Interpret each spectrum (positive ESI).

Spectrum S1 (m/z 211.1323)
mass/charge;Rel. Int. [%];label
84.961;23;
88.077;20;
88.953;37;
93.071;20;C7H9+
95.049;56;C6H7O+
95.086;14;C7H11+
99.044;100;C5H7O2+
107.087;22;
109.065;50;C7H9O+
123.082;13;
133.103;16;
135.082;20;
147.991;17;
149.098;13;
151.040;12;
151.077;13;
151.114;16;
153.091;26;C9H13O2+ (loss of C3H6O)
165.093;12;
167.072;14;
169.123;32;C10H17O2+ (loss of C2H2O)
192.104;13;
Call: Ion formula C12H19O3+; adduct and structure open. This scan alone may not settle the call. It comes off at 1.9 min.

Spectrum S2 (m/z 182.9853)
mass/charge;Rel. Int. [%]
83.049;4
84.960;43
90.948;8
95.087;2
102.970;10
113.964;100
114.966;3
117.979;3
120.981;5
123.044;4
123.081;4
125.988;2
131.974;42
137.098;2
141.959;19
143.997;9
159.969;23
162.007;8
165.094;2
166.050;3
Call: Likely inorganic or metal-containing ion. It comes off at 2.0 min.

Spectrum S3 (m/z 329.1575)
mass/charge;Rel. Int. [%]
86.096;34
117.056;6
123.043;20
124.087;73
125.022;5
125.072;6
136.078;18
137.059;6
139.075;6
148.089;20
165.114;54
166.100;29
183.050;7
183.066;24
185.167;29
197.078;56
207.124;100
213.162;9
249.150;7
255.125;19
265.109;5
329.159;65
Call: Small ions: 124.087 C6H10N3+, 86.096 C5H12N+. Commonly read as 86.096 (leucine or isoleucine immonium), though other structures fit. It comes off at 2.0 min.

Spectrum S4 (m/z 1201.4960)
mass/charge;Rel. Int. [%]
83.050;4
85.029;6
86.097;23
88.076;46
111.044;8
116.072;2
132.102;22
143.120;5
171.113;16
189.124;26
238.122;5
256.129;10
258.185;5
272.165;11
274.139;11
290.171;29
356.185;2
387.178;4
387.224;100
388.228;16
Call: Small ions: 171.113 C8H15N2O2+, 132.102 C6H14NO2+, 111.044 C6H7O2+, 88.076 C4H10NO+, 86.097 C5H12N+. Commonly read as 86.097 (leucine or isoleucine immonium), though other structures fit. It comes off at 2.0 min.

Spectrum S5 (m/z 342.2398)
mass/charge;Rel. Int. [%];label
86.097;100;C5H12N+
87.101;6;
89.061;11;
116.071;76;C5H10NO2+
117.075;3;
133.087;7;
199.180;64;C11H23N2O+
200.187;8;
227.176;22;C12H23N2O2+
228.181;3;
327.208;6;
Call: Tentatively Ile-Ile-Pro, CCC(C)C(N)C(=O)NC(C(=O)N1CCCC1C(=O)O)C(C)CC or a related isomer (C17H31N3O4, [M+H]+). Likely class: Carboxylic acids and derivatives. It comes off at 1.9 min.
Candidates for C17H31N3O4 [M+H]+, with the chance of each: Ile-Ile-Pro, CCC(C)C(N)C(=O)NC(C(=O)N1CCCC1C(=O)O)C(C)CC, p=25%; Ile-Leu-Pro, CCC(C)C(N)C(=O)NC(CC(C)C)C(=O)N1CCCC1C(=O)O, p=8%; Leu-Ile-Pro, CCC(C)C(NC(=O)C(N)CC(C)C)C(=O)N1CCCC1C(=O)O, p=5%; Leu-Leu-Pro, CC(C)CC(N)C(=O)NC(CC(C)C)C(=O)N1CCCC1C(=O)O, p=5%; something else, p=57%

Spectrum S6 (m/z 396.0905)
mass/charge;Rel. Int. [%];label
140.070;4;C7H10NO2+
185.042;100;C6H10NaO5+
186.048;8;
203.053;18;C6H12NaO6+
213.127;4;
216.030;3;
231.048;42;C7H12NaO7+
232.054;3;
379.088;6;
396.089;12;C15H19NNaO10+ (precursor)
Call: [M+Na]+ of C15H19NO10; probably DIMBOA + O-Hex, COc1ccc2c(c1)OC(OC1OC(CO)C(O)C(O)C1O)C(=O)N2O or a near isomer. It comes off at 2.0 min.
Candidates for C15H19NO10 [M+Na]+, with the chance of each: DIMBOA + O-Hex, COc1ccc2c(c1)OC(OC1OC(CO)C(O)C(O)C1O)C(=O)N2O, p=85%; something else, p=15%

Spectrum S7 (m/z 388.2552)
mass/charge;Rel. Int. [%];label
86.097;3;
89.060;100;C4H9O2+
90.064;4;
116.108;2;
133.086;61;C6H13O3+
134.091;7;
177.112;23;C8H17O4+
208.064;10;
283.179;4;
371.228;23;C16H35O9+ (loss of NH3)
372.234;5;
Call: Likely Octaethylene glycol, OCCOCCOCCOCCOCCOCCOCCOCCO (C16H34O9, [M+NH4]+). Likely class: Organooxygen compounds. It comes off at 1.9 min.
Candidates for C16H34O9 [M+NH4]+, with the chance of each: Octaethylene glycol, OCCOCCOCCOCCOCCOCCOCCOCCO, p=89%; something else, p=11%

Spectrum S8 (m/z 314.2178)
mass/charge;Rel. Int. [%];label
84.961;3;
86.093;3;
86.097;16;
87.045;13;C4H7O2+
89.060;100;C4H9O2+
90.064;5;
103.076;4;C5H11O2+
116.071;4;
133.086;90;C6H13O3+
134.090;5;
147.103;4;
177.114;9;
187.113;5;
191.072;4;
203.109;4;
215.108;5;
232.933;16;
233.121;10;
250.943;13;
261.115;4;
297.190;28;C13H29O7+ (loss of NH3)
298.196;4;
Call: Tentatively hexaethylene glycol monomethyl ether, COCCOCCOCCOCCOCCOCCO (C13H28O7, [M+NH4]+). It comes off at 1.9 min.
Candidates for C13H28O7 [M+NH4]+, with the chance of each: hexaethylene glycol monomethyl ether, COCCOCCOCCOCCOCCOCCO, p=52%; OCCCOCCOCCOCCOCCOCCO, p=10%; something else, p=38%

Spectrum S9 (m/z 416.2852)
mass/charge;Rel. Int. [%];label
86.097;5;
87.045;4;C4H7O2+
89.060;100;C4H9O2+
90.064;4;
103.040;4;
104.993;6;
112.861;3;
133.086;97;C6H13O3+
134.091;4;
140.070;5;
165.093;3;
166.052;6;
173.973;3;
177.115;29;C11H15NO+•
194.047;12;
217.786;4;
273.083;4;
283.179;4;
363.862;3;
371.228;60;C16H35O9+ (loss of C2H7N)
372.237;14;
Call: Ion formula probably C18H42NO9+. Likely class: Organooxygen compounds. It comes off at 2.0 min.

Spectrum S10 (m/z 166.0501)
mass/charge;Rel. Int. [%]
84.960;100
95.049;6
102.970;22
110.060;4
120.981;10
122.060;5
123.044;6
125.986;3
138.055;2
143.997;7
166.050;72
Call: Ion formula C8H8NO3+; adduct and structure open. Possibly formed in the source. Much of the strong signal is not assigned to this ion. It comes off at 2.0 min.

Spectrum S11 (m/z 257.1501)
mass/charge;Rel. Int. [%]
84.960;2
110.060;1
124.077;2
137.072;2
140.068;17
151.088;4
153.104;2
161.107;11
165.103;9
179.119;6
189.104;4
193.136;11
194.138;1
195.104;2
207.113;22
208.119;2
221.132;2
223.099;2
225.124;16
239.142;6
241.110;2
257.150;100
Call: Precursor loses CH4O to 225.124. Small ions: 165.103 C9H13N2O+, 110.060 C6H8NO+. It comes off at 1.9 min.

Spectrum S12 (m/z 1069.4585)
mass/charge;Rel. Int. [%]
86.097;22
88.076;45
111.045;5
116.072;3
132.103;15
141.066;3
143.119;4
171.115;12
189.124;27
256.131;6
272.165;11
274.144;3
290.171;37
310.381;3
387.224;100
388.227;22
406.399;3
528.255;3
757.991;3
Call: Small ions: 88.076 C4H10NO+, 86.097 C5H12N+. Commonly read as 86.097 (leucine or isoleucine immonium), though other structures fit. It comes off at 2.0 min.

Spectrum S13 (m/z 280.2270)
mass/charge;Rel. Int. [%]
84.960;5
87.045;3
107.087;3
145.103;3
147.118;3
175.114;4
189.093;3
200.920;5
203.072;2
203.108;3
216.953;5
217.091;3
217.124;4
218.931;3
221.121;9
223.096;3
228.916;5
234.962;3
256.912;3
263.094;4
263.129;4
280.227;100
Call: Ion formula probably C17H30NO2+. This scan alone may not settle the call. It comes off at 1.9 min.

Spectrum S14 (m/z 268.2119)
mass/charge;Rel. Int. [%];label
81.071;1;
84.960;1;
89.060;6;C4H9O2+
95.086;1;C7H11+
103.075;32;C5H11O2+
107.086;2;C8H11+
109.102;1;
123.042;8;
133.086;7;C6H13O3+
133.102;1;C10H13+
136.063;2;
137.061;1;
147.102;8;C7H15O3+
149.098;2;
163.077;1;
181.084;14;
205.089;1;
223.154;9;C10H23O5+ (loss of C2H7N)
241.168;4;
251.094;1;
251.203;1;
268.212;100;C12H30NO5+ (precursor)
Call: Ion formula probably C12H30NO5+. It comes off at 1.9 min.
Candidates for C12H26O5 [M+NH4]+, with the chance of each: 1-[2-[2-[2-(2-methoxyethoxy)ethoxy]ethoxy]ethoxy]propane, CCCOCCOCCOCCOCCOC, p=14%; 2-[2-[2-[2-(2-methoxyethoxy)ethoxy]ethoxy]ethoxy]propane, COCCOCCOCCOCCOC(C)C, p=3%; something else, p=83%

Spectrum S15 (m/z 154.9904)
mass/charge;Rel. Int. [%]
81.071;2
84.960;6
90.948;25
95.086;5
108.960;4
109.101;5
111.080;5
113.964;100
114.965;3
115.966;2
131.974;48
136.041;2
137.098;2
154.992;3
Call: Likely iron adduct ion: FeC4H7N2O+. It comes off at 2.0 min.

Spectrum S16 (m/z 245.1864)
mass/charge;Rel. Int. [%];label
84.961;7;
86.097;100;C5H12N+
87.100;5;
99.045;8;C5H7O2+
100.077;2;
118.087;2;
124.087;62;
151.077;2;
153.092;3;
165.092;3;
182.958;3;
183.104;3;
187.077;3;
213.114;16;
240.912;4;
245.190;7;
Call: C12H25N2O3+; most likely C12H24N2O3 as [M+H]+. No structure assigned. Likely class: Carboxylic acids and derivatives. This scan alone may not settle the call. It comes off at 1.9 min.
Candidates for C12H24N2O3 [M+H]+, with the chance of each: Leucylleucine, CC(C)CC(N)C(=O)NC(CC(C)C)C(=O)O, p=5%; 2-(5-aminohexanoylamino)-4-methylpentanoic acid, CC(C)CC(NC(=O)CCCC(C)N)C(=O)O, p=3%; H-Leu-Ile-OH, CCC(C)C(NC(=O)C(N)CC(C)C)C(=O)O, p=3%; something else, p=89%

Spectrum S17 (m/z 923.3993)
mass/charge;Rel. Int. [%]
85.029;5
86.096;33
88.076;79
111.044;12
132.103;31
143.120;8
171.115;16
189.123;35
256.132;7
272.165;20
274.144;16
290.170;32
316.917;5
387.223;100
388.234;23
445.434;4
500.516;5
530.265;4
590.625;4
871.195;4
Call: Small ions: 111.044 C6H7O2+, 88.076 C4H10NO+, 86.096 C5H12N+. Commonly read as 86.096 (leucine or isoleucine immonium), though other structures fit. It comes off at 1.9 min.

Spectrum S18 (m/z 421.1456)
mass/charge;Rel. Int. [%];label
85.029;3;
137.047;7;
153.057;6;
168.068;2;
179.060;2;
181.037;15;C8H7NO4+•
196.035;2;
196.061;65;C9H10NO4+
197.064;8;
224.056;100;C10H10NO5+
225.059;14;
242.066;16;C10H12NO6+
243.073;2;
Call: [M+NH4]+ of C16H21NO11; probably COc1ccc2c(c1OC)OC(OC1OC(CO)C(O)C(O)C1O)C(=O)N2O or a near isomer. Likely class: Organooxygen compounds. It comes off at 2.0 min.
Candidates for C16H21NO11 [M+NH4]+, with the chance of each: COc1ccc2c(c1OC)OC(OC1OC(CO)C(O)C(O)C1O)C(=O)N2O, p=72%; something else, p=28%

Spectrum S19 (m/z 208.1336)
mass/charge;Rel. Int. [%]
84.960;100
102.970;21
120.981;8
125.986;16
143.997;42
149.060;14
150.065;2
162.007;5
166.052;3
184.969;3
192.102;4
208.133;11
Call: Ion formula probably C12H18NO2+. Much of the strong signal is not assigned to this ion. It comes off at 1.9 min.

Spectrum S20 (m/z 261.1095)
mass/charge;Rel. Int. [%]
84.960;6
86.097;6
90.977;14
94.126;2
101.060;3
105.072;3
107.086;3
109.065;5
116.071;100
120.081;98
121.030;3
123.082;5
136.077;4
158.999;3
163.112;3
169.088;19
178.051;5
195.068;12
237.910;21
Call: Ranked ion formulas (unconfirmed): C10H17N2O6+, score 0.09. Small ions: 120.081 C8H10N+, 116.071 C5H10NO2+, 86.097 C5H12N+. Commonly read as 120.081 (phenylalanine immonium), though other structures fit. It comes off at 2.0 min.

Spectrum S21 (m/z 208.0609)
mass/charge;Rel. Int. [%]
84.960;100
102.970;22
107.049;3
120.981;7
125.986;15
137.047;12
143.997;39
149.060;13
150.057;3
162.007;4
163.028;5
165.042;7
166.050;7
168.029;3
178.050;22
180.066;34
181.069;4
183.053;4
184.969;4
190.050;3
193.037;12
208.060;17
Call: Likely calcium adduct ion: CaC4H14N3O4+. It comes off at 1.9 min.

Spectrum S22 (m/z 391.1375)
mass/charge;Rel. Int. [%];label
85.029;6;C4H5O2+
95.050;3;
110.060;6;C6H8NO+
122.061;3;
123.044;4;
138.055;6;C7H8NO2+
149.023;84;C8H5O3+
150.027;8;
151.041;6;
166.050;90;C8H8NO3+
167.034;7;C8H7O4+
167.054;8;
178.065;2;
193.052;3;
194.045;100;C9H8NO4+
195.049;11;
212.055;25;C9H10NO5+
213.062;3;
279.134;5;C14H19N2O4+
Call: [M+NH4]+ of C15H19NO10; probably DIMBOA + O-Hex, COc1ccc2c(c1)OC(OC1OC(CO)C(O)C(O)C1O)C(=O)N2O or a near isomer. Likely class: Organooxygen compounds. It comes off at 2.0 min.
Candidates for C15H19NO10 [M+NH4]+, with the chance of each: DIMBOA + O-Hex, COc1ccc2c(c1)OC(OC1OC(CO)C(O)C(O)C1O)C(=O)N2O, p=88%; something else, p=12%

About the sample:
Organism: Zea mays
Mass spectrometer: Q-Exactive
Preparation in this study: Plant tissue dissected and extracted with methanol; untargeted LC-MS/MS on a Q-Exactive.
Material: corn plant tissue
Extract: methanol
Treatment: untreated control
Study: Corn-Bacillus Interaction V
MassIVE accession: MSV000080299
